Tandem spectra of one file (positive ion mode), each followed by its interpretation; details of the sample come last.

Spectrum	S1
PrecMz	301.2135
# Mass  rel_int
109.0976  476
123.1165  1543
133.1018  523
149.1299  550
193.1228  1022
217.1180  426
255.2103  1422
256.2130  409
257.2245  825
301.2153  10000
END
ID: Tentative composition C20H29O2+. RT 5.9 min.
Assigned peaks: 123.1165 C9H15+; 133.1018 C10H13+; 193.1228 C12H17O2+; 255.2103 C19H27+; 257.2245 C19H29+; 301.2153 C20H29O2+ (precursor)

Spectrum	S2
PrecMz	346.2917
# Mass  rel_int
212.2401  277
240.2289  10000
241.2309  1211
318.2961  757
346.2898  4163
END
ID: Tentative composition C19H40NO4+. A better scan would help confirm this. RT 6.0 min.

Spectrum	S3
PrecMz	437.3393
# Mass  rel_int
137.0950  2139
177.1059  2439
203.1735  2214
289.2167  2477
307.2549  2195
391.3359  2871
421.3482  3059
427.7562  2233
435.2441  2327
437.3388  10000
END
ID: Tentative composition C30H45O2+. A better scan would help confirm this. Some main peaks are unassigned, so the spectrum may be mixed. RT 5.9 min.

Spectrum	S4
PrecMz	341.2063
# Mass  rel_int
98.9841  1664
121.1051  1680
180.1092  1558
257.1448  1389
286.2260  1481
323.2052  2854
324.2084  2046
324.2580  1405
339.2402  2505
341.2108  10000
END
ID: Tentative composition C20H30NaO3+. A better scan would help confirm this. RT 5.9 min.

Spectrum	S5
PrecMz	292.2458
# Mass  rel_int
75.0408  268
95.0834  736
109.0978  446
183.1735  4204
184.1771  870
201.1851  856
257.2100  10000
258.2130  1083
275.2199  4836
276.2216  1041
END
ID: Likely the lipid MG 12:0 (C15H30O4, [M+NH4]+). RT 5.8 min.
Assigned peaks: 183.1735 C12H23O+; 201.1851 C12H25O2+; 257.2100 C15H29O3+; 275.2199 C15H31O4+

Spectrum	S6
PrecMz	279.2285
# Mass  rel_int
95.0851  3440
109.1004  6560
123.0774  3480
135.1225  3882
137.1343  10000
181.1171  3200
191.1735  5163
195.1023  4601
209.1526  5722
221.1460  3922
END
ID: The ion is C18H31O2+. A better scan would help confirm this. RT 5.9 min.

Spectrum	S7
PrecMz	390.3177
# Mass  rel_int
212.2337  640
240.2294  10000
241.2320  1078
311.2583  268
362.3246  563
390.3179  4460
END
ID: Ion C21H44NO5+, likely [M+H]+ of C21H43NO5; structure open. A better scan would help confirm this. RT 6.0 min.
Candidates for C21H43NO5 [M+H]+, with the chance of each: CCCCCCCCCCCCN(C=O)CCOCCOCCOCCO (in silico): 0.16; none of these: 0.84
Assigned peaks: 240.2294 C15H30NO+; 362.3246 C20H44NO4+; 390.3179 C21H44NO5+ (precursor)

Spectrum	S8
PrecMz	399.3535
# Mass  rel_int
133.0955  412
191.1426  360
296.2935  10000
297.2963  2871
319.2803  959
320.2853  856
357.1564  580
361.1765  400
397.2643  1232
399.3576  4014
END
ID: Ion C23H47N2O3+, likely [M+H]+ of C23H46N2O3; structure open. A better scan would help confirm this. RT 5.8 min.
Candidates for C23H46N2O3 [M+H]+, with the chance of each: pendecamaine, CCCCCCCCCCCCCCCC(=O)NCCC[N+](C)(C)CC(=O)[O-]: 0.40; none of these: 0.60
Assigned peaks: 133.0955 C5H13N2O2+; 296.2935 C19H38NO+; 399.3576 C23H47N2O3+ (precursor)

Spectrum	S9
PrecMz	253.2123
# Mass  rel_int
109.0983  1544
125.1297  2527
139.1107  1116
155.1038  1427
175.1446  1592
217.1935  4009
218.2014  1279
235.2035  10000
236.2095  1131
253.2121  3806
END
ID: Losses from the precursor: H2O to 235.2035. Candidate ion formulas, none certain: C14H30NaO2+ (78% of fragment height). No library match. RT 5.8 min.

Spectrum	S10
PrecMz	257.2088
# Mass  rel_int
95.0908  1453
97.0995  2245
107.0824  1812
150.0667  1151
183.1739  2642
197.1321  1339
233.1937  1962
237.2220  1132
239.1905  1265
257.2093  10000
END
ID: Tentative composition C15H29O3+. A better scan would help confirm this. RT 5.8 min.

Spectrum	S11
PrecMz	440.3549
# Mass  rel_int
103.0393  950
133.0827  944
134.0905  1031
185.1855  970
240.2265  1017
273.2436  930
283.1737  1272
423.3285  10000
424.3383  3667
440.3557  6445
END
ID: [M+NH4]+ of C22H46O7; a weak lead is CCCCCCCCCCOCCOCCOCCOCCOCCOCCO or something close to it. A better scan would help confirm this. RT 6.0 min.
Candidates for C22H46O7 [M+NH4]+, with the chance of each: CCCCCCCCCCOCCOCCOCCOCCOCCOCCO: 0.56; CC(C)CCCCCCCOCCOCCOCCOCCOCCOCCO: 0.05; CCCCCC(CCC)COCCOCCOCCOCCOCCOCCO: 0.03; none of these: 0.36
Assigned peaks: 103.0393 C4H7O3+; 283.1737 C12H27O7+; 423.3285 C22H47O7+; 440.3557 C22H50NO7+ (precursor)

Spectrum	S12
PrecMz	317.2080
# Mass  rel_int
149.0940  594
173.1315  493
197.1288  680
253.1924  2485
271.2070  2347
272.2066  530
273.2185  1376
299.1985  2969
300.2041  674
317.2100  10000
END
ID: Ion C20H29O3+, likely [M+H]+ of C20H28O3; structure open. RT 5.8 min.
Assigned peaks: 149.0940 C10H13O+; 173.1315 C13H17+; 253.1924 C19H25+; 271.2070 C19H27O+; 273.2185 C19H29O+; 299.1985 C20H27O2+; 317.2100 C20H29O3+ (precursor)

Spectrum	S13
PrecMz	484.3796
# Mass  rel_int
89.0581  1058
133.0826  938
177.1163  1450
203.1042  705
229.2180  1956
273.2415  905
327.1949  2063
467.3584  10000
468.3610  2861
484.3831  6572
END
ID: Ion C24H54NO8+, likely [M+NH4]+ of C24H50O8; structure open. A better scan would help confirm this. RT 6.0 min.
Candidates for C24H50O8 [M+NH4]+, with the chance of each: CCCCCCCCCCOCCOCCOCCOCCOCCOCCOCCO: 0.46; CC(C)CCCCCCCOCCOCCOCCOCCOCCOCCOCCO: 0.05; none of these: 0.49
Assigned peaks: 89.0581 C4H9O2+; 203.1042 C13H15O2+; 229.2180 C14H29O2+; 467.3584 C24H51O8+; 484.3831 C24H54NO8+ (precursor)

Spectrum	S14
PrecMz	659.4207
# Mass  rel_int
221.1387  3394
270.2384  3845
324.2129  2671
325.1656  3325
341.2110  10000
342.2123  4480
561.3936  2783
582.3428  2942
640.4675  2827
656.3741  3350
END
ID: Tentative composition C40H60NaO6+. A better scan would help confirm this. RT 5.9 min.

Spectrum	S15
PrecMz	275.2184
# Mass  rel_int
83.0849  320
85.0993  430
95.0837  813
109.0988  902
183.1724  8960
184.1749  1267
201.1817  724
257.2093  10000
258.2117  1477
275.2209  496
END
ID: Likely the lipid MG 12:0 (C15H30O4, [M+H]+). RT 5.8 min.
Assigned peaks: 85.0993 C6H13+; 95.0837 C7H11+; 183.1724 C12H23O+; 257.2093 C15H29O3+; 275.2209 C15H31O4+ (precursor)

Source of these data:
Organism: Homo sapiens
Acquired on: maXis
Study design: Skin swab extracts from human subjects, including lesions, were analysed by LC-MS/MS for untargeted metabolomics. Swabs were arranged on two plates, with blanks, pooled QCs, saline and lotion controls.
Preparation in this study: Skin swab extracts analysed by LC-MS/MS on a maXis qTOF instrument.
This injection: material: skin swab extract
Data set: skin swabs
Tags: skin swabs, lesions
